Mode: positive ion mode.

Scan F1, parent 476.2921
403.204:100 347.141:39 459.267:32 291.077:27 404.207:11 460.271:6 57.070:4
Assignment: Neutral losses: NH3 to 459.267. Ranked ion formulas (unconfirmed): C29H38N3O3+, score 0.30. It comes off at 5.7 min.

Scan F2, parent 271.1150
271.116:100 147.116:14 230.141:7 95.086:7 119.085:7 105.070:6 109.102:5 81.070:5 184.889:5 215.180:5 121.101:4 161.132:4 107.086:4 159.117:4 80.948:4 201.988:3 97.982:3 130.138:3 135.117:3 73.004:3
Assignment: Likely inorganic or metal-containing ion. This scan alone may not settle the call. It comes off at 5.6 min.

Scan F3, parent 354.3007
354.301:100[C21H40NO3+ (precursor)] 60.045:27[C2H6NO+] 308.899:24 312.289:22[C19H38NO2+ loss of C2H2O] 69.070:16[C5H9+] 95.085:13[C7H11+] 109.102:13[C8H13+] 81.070:12[C6H9+] 142.159:11[C9H20N+] 83.086:10[C6H11+] 280.263:9[C18H34NO+ loss of C3H6O2] 97.101:7[C7H13+] 103.075:7[C5H11O2+] 263.238:7[C18H31O+ loss of C3H9NO2] 121.101:6[C9H13+] 111.117:6[C8H15+] 123.117:6[C9H15+] 154.122:5[C9H16NO+] 245.227:4[C18H29+] 331.916:3 107.086:3[C8H11+] 57.070:3[C4H9+] 67.055:3[C5H7+] 322.275:3[C20H36NO2+ loss of CH4O] 258.862:3 147.117:3[C11H15+] 326.911:3 133.102:3[C10H13+]
Assignment: Likely formula C21H39NO3 ([M+H]+, ion C21H40NO3+). Class: Fatty Acyls. It comes off at 5.6 min.
Possible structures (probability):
  methyl 10-acetamido-9-hydroxyoctadecanoate, CCCCCCCCC(NC(C)=O)C(O)CCCCCCCC(=O)OC as [M+H-H2O]+: 0.18
  CCCCCCCCC1N=C(C)OC1CCCCCCCC(=O)OC as [M+H]+: 0.08
  methyl 8-[(2S,3R)-1-acetyl-3-octylaziridin-2-yl]octanoate, CCCCCCCCC1C(CCCCCCCC(=O)OC)N1C(C)=O as [M+H]+: 0.07
  CCCCCCCCC1OC(C)=NC1CCCCCCCC(=O)OC as [M+H]+: 0.06
  other: 0.61

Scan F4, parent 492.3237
363.172:100[C20H28O4P+] 307.109:60[C16H20O4P+] 251.047:48[C12H12O4P+] 419.235:38[C24H36O4P+ loss of C4H11N] 475.297:12[C28H44O4P+ loss of NH3] 364.176:12 57.070:11[C4H9+] 420.238:6 308.112:5
Assignment: [M+NH4]+ of C28H43O4P; best candidate, uncertain: bis(2,4-ditert-butylphenyl) hydrogen phosphate, CC(C)(C)c1ccc(OP(=O)(O)Oc2ccc(C(C)(C)C)cc2C(C)(C)C)c(C(C)(C)C)c1. It comes off at 5.5 min.
Possible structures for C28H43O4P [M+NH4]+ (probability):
  bis(2,4-ditert-butylphenyl) hydrogen phosphate, CC(C)(C)c1ccc(OP(=O)(O)Oc2ccc(C(C)(C)C)cc2C(C)(C)C)c(C(C)(C)C)c1: 0.64
  bis(2,6-ditert-butylphenyl) hydrogen phosphate, CC(C)(C)c1cccc(C(C)(C)C)c1OP(=O)(O)Oc1c(C(C)(C)C)cccc1C(C)(C)C: 0.04
  bis(3,5-ditert-butylphenyl) hydrogen phosphate, CC(C)(C)c1cc(OP(=O)(O)Oc2cc(C(C)(C)C)cc(C(C)(C)C)c2)cc(C(C)(C)C)c1: 0.03
  other: 0.29

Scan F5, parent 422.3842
89.060:100 195.123:71[C8H19O5+] 133.086:38 57.070:33[C4H9+] 71.086:30[C5H11+] 85.101:21[C6H13+] 73.029:13[C3H5O2+] 177.112:10 107.070:9[C4H11O3+] 151.096:6[C6H15O4+] 80.948:5 405.358:5[C23H49O5+ loss of NH3]
Assignment: [M+NH4]+ of C23H48O5; a weak lead is 2-[2-[2-(2-pentadecoxyethoxy)ethoxy]ethoxy]ethanol, CCCCCCCCCCCCCCCOCCOCCOCCOCCO or something close to it. It comes off at 5.7 min.
Possible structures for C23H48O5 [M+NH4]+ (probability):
  2-[2-[2-(2-pentadecoxyethoxy)ethoxy]ethoxy]ethanol, CCCCCCCCCCCCCCCOCCOCCOCCOCCO: 0.70
  other: 0.30

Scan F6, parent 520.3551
363.173:100[C20H28O4P+] 307.109:65[C16H20O4P+] 251.047:28[C12H12O4P+] 80.948:24 419.236:20[C24H36O4P+] 57.070:18[C4H9+ (*C(C)(C)C)] 228.184:13 81.891:10
Assignment: [M+NH4]+ of C30H47O4P, probably bis(2,4-ditert-butylphenyl) ethyl phosphate, CCOP(=O)(Oc1ccc(C(C)(C)C)cc1C(C)(C)C)Oc1ccc(C(C)(C)C)cc1C(C)(C)C. It comes off at 5.5 min.
Possible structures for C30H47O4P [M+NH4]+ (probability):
  bis(2,4-ditert-butylphenyl) ethyl phosphate, CCOP(=O)(Oc1ccc(C(C)(C)C)cc1C(C)(C)C)Oc1ccc(C(C)(C)C)cc1C(C)(C)C: 0.72
  other: 0.28

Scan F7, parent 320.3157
121.086:100[C5H13O3+] 59.050:59[C3H7O+] 103.075:33[C5H11O2+] 89.060:31 184.889:22
Assignment: [M+NH4]+ of C18H38O3; probably 1-[2-(2-methoxyethoxy)ethoxy]tridecane, CCCCCCCCCCCCCOCCOCCOC or a near isomer. It comes off at 5.7 min.
Possible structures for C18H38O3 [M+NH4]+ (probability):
  1-[2-(2-methoxyethoxy)ethoxy]tridecane, CCCCCCCCCCCCCOCCOCCOC: 0.72
  other: 0.28

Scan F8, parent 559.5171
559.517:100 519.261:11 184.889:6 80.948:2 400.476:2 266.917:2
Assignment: Likely inorganic or metal-containing ion. This scan alone may not settle the call. It comes off at 5.5 min.

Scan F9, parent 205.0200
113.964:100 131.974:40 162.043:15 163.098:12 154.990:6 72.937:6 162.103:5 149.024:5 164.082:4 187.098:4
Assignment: Likely inorganic or metal-containing ion. It comes off at 5.6 min.

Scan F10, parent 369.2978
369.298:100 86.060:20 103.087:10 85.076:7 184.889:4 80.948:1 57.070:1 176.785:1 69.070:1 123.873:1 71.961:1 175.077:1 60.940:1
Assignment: Small ions: 103.087 C4H11N2O+, 86.060 C4H8NO+, 85.076 C4H9N2+, 57.070 C4H9+. It comes off at 5.4 min.

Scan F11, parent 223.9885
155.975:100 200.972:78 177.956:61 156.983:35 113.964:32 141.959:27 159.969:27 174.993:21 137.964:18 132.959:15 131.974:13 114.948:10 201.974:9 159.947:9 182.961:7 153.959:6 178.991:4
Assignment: Likely inorganic or metal-containing ion. It comes off at 5.6 min.

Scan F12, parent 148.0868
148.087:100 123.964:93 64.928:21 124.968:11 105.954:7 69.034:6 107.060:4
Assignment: The ion is C8H10N3+. This scan alone may not settle the call. Some main peaks are unassigned, so the spectrum may be mixed. It comes off at 5.7 min.

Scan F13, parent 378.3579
89.060:100 151.097:74[C6H15O4+] 57.070:34[C4H9+] 71.086:30[C5H11+] 73.029:25[C3H5O2+] 133.086:25 85.101:19[C6H13+]
Assignment: [M+NH4]+ of C21H44O4; probably 2-[2-(2-pentadecoxyethoxy)ethoxy]ethanol, CCCCCCCCCCCCCCCOCCOCCOCCO or a near isomer. It comes off at 5.7 min.
Possible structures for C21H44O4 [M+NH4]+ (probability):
  2-[2-(2-pentadecoxyethoxy)ethoxy]ethanol, CCCCCCCCCCCCCCCOCCOCCOCCO: 0.70
  other: 0.30

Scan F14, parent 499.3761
254.139:100[C13H20NO4+] 236.128:81[C13H18NO3+] 190.123:24[C12H16NO+] 208.133:20[C12H18NO2+] 310.200:16[C17H28NO4+] 163.112:9[C11H15O+] 474.722:6 162.127:6[C11H16N+] 80.948:5 255.141:5 59.061:5[C2H7N2+] 107.049:5[C7H7O+] 447.344:4[C23H47N2O6+ loss of C4H4] 90.977:4 237.132:4 212.064:4
Assignment: Tentative composition C27H51N2O6+. It comes off at 5.5 min.

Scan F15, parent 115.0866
73.076:100[C3H9N2+ loss of C2H2O] 59.061:42[C2H7N2+ loss of C3H4O] 56.050:34[C3H6N+ loss of C2H5NO] 72.081:28[C4H10N+ loss of HNCO] 74.060:16[C3H8NO+ loss of C2H3N] 70.065:14[C4H8N+ loss of CH3NO] 115.087:11[C5H11N2O+ (precursor)] 60.045:9[C2H6NO+ loss of C3H5N] 67.029:7[C3H3N2+ loss of C2H8O] 71.030:6 74.097:5 69.070:5 98.096:5 57.034:4[C3H5O+ loss of C2H6N2]
Assignment: Likely formula C5H10N2O ([M+H]+, ion C5H11N2O+). It comes off at 5.7 min.
Possible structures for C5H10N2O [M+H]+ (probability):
  N-(1-aminopropylidene)acetamide, CCC(N)=NC(C)=O: 0.06
  N-ethanimidoyl-N-methylacetamide, CC(=N)N(C)C(C)=O: 0.05
  other: 0.89

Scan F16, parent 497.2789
497.279:100[C24H41N4O5S+ (precursor)] 441.217:20[C20H33N4O5S+ loss of C4H8] 234.113:12[C13H16NO3+] 89.060:6 206.119:3 308.186:3[C17H26NO4+] 252.124:2[C13H18NO4+] 133.086:2 59.061:2[C2H7N2+] 420.719:2 59.967:1
Assignment: Tentative composition C24H41N4O5S+. This scan alone may not settle the call. It comes off at 5.5 min.
Possible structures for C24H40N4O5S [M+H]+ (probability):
  Cc1c(C)c(S(=O)(=O)NC(N)=NCCCC(N)C(=O)OC(C)(C)C)c(C)c2c1OC(C)(C)CC2: 0.36
  other: 0.64

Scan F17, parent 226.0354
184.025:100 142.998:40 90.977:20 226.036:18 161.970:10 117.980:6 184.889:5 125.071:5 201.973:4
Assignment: Likely inorganic or metal-containing ion. This scan alone may not settle the call. It comes off at 5.6 min.

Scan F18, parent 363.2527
57.070:100[C4H9+] 149.024:83[C8H5O3+] 184.889:12 82.945:5 90.977:5 89.060:4 150.027:4
Assignment: Tentative composition C22H35O4+. It comes off at 5.8 min.
Possible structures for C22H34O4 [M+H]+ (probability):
  Diisoheptyl phthalate, CC(C)CCCCOC(=O)c1ccccc1C(=O)OCCCCC(C)C: 0.24
  Diheptyl phthalate, CCCCCCCOC(=O)c1ccccc1C(=O)OCCCCCCC: 0.07
  other: 0.69

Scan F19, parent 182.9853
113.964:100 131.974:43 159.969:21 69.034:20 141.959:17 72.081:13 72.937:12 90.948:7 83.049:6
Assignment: Likely inorganic or metal-containing ion. It comes off at 5.4 min.

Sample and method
Source given for the study: environmental samples
Mass spectrometer: Q Exactive
Preparation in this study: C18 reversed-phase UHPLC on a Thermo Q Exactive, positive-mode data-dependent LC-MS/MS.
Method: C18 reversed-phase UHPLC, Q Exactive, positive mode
Data set: EMP 500 Metabolomics
Tags: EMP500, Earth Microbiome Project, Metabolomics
